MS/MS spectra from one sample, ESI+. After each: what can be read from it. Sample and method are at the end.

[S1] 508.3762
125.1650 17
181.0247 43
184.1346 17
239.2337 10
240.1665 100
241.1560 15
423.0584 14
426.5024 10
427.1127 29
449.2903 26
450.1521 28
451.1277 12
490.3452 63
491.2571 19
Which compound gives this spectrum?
Tentative composition C26H55NO6P+. A better scan would help confirm this. RT = 9.8 min

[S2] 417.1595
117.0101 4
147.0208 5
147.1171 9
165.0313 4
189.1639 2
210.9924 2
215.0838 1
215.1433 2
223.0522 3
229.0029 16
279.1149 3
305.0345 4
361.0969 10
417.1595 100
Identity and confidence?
Tentatively CC(C)(C)c1ccc(OP2OCC3(COP(O)OC3)CO2)c(C(C)(C)C)c1 (C19H30O6P2, [M+H]+). RT = 12.6 min.
Assigned peaks: 147.0208 = C5H8O3P+; 147.1171 = C11H15+; 189.1639 = C14H21+; 210.9924 = C5H9O5P2+; 215.0838 = C10H16O3P+; 215.1433 = C15H19O+; 223.0522 = C11H12O3P+; 229.0029 = C5H11O6P2+; 279.1149 = C15H20O3P+; 305.0345 = C11H15O6P2+; 361.0969 = C15H23O6P2+ (C4H8 lost); 417.1595 = C19H31O6P2+ precursor
Ranked candidates for C19H30O6P2 [M+H]+: CC(C)(C)c1ccc(OP2OCC3(COP(O)OC3)CO2)c(C(C)(C)C)c1: 0.58; none of these: 0.42

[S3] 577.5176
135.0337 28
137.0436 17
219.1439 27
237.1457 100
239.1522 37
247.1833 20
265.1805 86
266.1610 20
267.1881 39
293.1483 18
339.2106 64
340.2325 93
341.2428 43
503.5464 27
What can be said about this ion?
The ion is C37H69O4+. A better scan would help confirm this. RT = 15.4 min

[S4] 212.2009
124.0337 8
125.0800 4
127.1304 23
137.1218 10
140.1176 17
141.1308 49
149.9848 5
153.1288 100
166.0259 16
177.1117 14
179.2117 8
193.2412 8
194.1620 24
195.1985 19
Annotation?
Neutral losses: C3H9N to 153.1288. Small ions: 140.1176 C7H14N3+. RT = 4.7 min

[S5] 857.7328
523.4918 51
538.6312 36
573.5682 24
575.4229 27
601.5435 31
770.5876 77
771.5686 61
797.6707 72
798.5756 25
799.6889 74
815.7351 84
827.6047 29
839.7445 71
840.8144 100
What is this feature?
Tentative composition C53H97N2O6+. This ion alone may not settle the call. RT = 26.1 min

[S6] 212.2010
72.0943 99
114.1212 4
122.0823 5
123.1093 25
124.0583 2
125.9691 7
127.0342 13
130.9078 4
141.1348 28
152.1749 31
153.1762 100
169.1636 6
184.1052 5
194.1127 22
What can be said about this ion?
Tentative composition C13H26NO+. A better scan would help confirm this. Some main peaks are unassigned, so the spectrum may be mixed. RT = 11.0 min

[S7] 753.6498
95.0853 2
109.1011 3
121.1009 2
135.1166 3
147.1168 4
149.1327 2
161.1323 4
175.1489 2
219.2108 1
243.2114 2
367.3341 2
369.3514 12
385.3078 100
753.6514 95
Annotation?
Tentatively the lipid CE 24:3 (C51H86O2, [M+Na]+). RT = 29.4 min.
Assigned peaks: 147.1168 = C11H15+; 161.1323 = C12H17+; 369.3514 = C27H45+; 385.3078 = C24H42NaO2+; 753.6514 = C51H86NaO2+ precursor

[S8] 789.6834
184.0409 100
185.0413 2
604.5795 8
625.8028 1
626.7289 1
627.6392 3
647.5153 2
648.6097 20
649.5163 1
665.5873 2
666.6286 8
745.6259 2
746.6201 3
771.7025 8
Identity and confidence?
Tentative composition C45H94N2O6P+. This ion alone may not settle the call. RT = 23.8 min

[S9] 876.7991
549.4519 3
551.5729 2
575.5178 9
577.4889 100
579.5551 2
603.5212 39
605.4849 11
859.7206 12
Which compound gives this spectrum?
The ion is C55H106NO6+. A better scan would help confirm this. Some main peaks are unassigned, so the spectrum may be mixed. RT = 28.0 min

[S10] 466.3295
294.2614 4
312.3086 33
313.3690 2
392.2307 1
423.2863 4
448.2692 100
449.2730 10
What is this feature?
The ion is C23H49NO6P+. A better scan would help confirm this. Some main peaks are unassigned, so the spectrum may be mixed. RT = 10.2 min

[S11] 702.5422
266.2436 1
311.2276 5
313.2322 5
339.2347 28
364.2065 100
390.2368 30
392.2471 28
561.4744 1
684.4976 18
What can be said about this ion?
The ion is C39H77NO7P+. A better scan would help confirm this. RT = 21.7 min

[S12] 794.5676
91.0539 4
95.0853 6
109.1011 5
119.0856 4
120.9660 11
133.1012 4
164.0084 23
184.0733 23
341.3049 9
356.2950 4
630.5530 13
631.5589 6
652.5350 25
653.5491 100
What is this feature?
The ion is C45H81NO8P+. RT = 21.8 min

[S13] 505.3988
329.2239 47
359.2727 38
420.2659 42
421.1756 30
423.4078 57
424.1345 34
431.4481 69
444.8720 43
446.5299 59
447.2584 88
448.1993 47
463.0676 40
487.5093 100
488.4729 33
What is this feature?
Tentative composition C30H53N2O4+. A better scan would help confirm this. Some main peaks are unassigned, so the spectrum may be mixed. RT = 29.5 min

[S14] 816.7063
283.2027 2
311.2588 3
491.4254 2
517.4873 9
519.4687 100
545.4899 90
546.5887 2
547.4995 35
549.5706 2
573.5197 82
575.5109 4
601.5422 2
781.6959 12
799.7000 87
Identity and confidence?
Tentative composition C51H94NO6+. RT = 26.0 min

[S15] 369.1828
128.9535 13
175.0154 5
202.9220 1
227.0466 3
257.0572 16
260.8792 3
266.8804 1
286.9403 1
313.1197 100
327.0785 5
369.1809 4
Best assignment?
Neutral losses: C4H8 to 313.1197. Ranked ion formulas (unconfirmed): C19H30O5P+ 0.13. RT = 5.0 min

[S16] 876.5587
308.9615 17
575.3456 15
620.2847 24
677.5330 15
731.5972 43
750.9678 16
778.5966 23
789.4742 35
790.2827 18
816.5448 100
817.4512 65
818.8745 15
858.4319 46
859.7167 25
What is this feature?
Tentative composition C45H83NO13P+. RT = 14.9 min

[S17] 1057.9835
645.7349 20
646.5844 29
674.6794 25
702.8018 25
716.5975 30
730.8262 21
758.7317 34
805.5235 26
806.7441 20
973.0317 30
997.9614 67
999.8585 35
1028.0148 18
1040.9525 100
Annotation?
Tentative composition C67H129N2O6+. This ion alone may not settle the call. RT = 30.3 min

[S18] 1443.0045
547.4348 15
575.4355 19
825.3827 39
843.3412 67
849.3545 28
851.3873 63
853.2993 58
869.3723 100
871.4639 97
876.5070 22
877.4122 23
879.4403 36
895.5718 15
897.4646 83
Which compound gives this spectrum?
Tentative composition C79H146NO17P2+. Some main peaks are unassigned, so the spectrum may be mixed. RT = 24.6 min

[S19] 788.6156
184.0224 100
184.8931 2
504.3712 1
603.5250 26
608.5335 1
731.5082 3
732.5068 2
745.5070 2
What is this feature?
Tentative composition C44H87NO8P+. RT = 21.7 min

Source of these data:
Organism: Homo sapiens
Instrument: LTQ Orbitrap Velos
Treatment: mock infection
Material: cultured cells (lipid extract)
Method: positive ion mode lipidomics, LC-MS/MS
Strain: Huh7 cell line
Time: 48 h post infection
Project: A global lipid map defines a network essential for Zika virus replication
